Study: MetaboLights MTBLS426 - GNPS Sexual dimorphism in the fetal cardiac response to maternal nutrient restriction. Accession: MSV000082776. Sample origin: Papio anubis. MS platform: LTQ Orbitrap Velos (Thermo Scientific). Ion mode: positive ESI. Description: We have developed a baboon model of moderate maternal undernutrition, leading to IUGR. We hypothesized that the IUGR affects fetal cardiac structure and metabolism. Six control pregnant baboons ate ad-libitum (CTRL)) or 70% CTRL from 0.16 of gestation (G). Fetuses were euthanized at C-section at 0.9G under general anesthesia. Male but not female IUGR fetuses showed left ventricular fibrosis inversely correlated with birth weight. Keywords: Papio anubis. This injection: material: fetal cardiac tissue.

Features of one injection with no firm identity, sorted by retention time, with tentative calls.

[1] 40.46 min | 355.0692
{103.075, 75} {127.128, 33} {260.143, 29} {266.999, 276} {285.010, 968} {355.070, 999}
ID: Likely siloxane background ion.

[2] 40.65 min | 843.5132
{120.966, 448} {184.073, 207} [C9H12O4+•] {195.003, 110} [C3H9NaO6P+] {339.289, 999} [C21H39O3+] {351.216, 108} [C20H31O5+] {361.271, 110} [C21H38NaO3+] {385.273, 699} [C25H37O3+] {407.255, 864} {459.247, 541} [C21H41NaO7P+] {487.210, 341} [C23H36O9P+]
{505.232, 894} [C25H39NaO7P+] {533.271, 31}
ID: Tentative composition C46H77NaO10P+.

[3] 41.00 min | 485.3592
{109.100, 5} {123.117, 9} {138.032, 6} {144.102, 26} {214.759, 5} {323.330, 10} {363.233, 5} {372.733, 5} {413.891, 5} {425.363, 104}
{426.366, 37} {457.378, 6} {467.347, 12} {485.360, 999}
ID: Fragments with one fitting formula: 144.102 C7H14NO2+, 123.117 C9H15+. No confident formula. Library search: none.

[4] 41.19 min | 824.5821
{125.000, 50} [C2H6O4P+] {146.982, 122} {184.073, 999} [C5H15NO4P+] {641.511, 353}
ID: Probably PC 38:5;O, C46H82NO9P, as [M+H]+.

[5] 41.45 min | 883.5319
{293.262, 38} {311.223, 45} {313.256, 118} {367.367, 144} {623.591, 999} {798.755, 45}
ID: Ion formula C47H80O13P+; adduct and structure open. A better scan would help confirm this. Some main peaks are unassigned, so the spectrum may be mixed.

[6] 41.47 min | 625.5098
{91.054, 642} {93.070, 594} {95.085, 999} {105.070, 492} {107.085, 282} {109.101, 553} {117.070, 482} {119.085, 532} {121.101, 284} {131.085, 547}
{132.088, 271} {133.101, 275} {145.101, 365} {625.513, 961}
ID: Fragments with one fitting formula: 145.101 C11H13+, 133.101 C10H13+, 131.085 C10H11+, 121.101 C9H13+, 119.085 C9H11+, 117.070 C9H9+, 109.101 C8H13+, 107.085 C8H11+, 105.070 C8H9+, 95.085 C7H11+, 93.070 C7H9+, 91.054 C7H7+. No confident formula. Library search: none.

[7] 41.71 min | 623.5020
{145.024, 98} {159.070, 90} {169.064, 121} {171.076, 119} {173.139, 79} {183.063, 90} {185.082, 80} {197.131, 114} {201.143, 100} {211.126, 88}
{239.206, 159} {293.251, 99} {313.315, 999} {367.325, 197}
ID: Ion formula C41H67O4+; adduct and structure open. A better scan would help confirm this. Some main peaks are unassigned, so the spectrum may be mixed.

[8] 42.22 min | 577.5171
{93.069, 175} [C7H9+] {95.085, 999} [C7H11+] {96.089, 82} {97.101, 386} [C7H13+] {107.086, 201} [C8H11+] {109.101, 629} [C8H13+] {111.116, 148} [C8H15+] {121.101, 474} [C9H13+] {123.117, 269} [C9H15+] {135.117, 398} [C10H15+]
{137.132, 111} [C10H17+] {149.133, 166} [C11H17+] {265.252, 101} [C18H33O+] {577.516, 105} [C37H69O4+ (precursor)]
ID: Likely formula C37H70O5 ([M+H-H2O]+, ion C37H69O4+). Likely class: Glycerolipids.
